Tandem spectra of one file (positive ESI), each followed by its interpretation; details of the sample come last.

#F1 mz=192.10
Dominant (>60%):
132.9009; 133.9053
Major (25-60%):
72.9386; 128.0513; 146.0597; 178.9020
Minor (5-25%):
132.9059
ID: Likely inorganic or metal-containing ion. A better scan would help confirm this. The spectrum may be mixed. tR 294 s.

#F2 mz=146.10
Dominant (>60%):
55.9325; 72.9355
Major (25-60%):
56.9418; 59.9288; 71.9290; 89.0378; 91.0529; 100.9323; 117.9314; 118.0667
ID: Likely inorganic or metal-containing ion. tR 294 s.

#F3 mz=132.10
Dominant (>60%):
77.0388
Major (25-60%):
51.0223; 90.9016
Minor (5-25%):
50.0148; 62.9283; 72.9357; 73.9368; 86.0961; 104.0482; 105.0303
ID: Fragments with one fitting formula: 86.0961 C5H12N+. The spectrum may be mixed. tR 294 s.

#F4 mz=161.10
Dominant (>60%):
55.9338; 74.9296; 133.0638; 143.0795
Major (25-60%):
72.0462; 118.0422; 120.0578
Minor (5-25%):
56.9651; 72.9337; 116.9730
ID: Likely inorganic or metal-containing ion. A better scan would help confirm this. tR 294 s.

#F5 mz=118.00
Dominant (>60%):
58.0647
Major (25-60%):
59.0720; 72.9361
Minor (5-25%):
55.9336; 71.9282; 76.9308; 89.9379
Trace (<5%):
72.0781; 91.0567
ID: Likely inorganic or metal-containing ion. tR 294 s.

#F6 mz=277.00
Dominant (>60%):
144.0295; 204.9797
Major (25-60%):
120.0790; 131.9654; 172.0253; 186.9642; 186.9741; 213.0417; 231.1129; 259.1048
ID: Likely inorganic or metal-containing ion. A better scan would help confirm this. tR 294 s.

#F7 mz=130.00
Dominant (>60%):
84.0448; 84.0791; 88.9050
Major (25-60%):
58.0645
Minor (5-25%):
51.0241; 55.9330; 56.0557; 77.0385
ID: Likely inorganic or metal-containing ion. A better scan would help confirm this. tR 295 s.

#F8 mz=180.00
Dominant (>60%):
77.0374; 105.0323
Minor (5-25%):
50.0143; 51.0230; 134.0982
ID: Likely inorganic or metal-containing ion. A better scan would help confirm this. tR 295 s.

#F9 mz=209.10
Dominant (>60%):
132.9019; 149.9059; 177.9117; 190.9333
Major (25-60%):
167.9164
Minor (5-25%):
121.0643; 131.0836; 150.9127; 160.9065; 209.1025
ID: Likely inorganic or metal-containing ion. tR 295 s.

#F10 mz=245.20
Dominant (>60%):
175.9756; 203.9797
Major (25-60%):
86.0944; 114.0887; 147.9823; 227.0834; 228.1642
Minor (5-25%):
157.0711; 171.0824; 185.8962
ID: Likely inorganic or metal-containing ion. A better scan would help confirm this. tR 295 s.

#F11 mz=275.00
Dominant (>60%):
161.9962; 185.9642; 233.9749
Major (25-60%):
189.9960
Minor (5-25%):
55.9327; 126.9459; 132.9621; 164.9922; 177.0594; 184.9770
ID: Likely inorganic or metal-containing ion. A better scan would help confirm this. tR 295 s.

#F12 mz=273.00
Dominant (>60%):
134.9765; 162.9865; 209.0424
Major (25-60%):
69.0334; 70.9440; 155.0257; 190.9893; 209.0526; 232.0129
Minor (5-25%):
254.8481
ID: Likely inorganic or metal-containing ion. A better scan would help confirm this. tR 295 s.

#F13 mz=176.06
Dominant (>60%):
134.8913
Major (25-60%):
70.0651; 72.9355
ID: Likely inorganic or metal-containing ion. A better scan would help confirm this. tR 296 s.

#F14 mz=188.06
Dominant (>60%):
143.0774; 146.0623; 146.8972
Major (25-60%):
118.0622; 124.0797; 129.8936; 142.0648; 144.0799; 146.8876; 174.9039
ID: Likely inorganic or metal-containing ion. A better scan would help confirm this. tR 296 s.

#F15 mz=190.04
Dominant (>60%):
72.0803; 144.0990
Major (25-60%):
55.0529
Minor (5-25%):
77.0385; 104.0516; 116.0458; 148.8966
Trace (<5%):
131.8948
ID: Likely inorganic or metal-containing ion. A better scan would help confirm this. tR 296 s.

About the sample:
Organism or sample type: Mus musculus
Mass spectrometer: ABI Sciex 5600 TripleTOF
Run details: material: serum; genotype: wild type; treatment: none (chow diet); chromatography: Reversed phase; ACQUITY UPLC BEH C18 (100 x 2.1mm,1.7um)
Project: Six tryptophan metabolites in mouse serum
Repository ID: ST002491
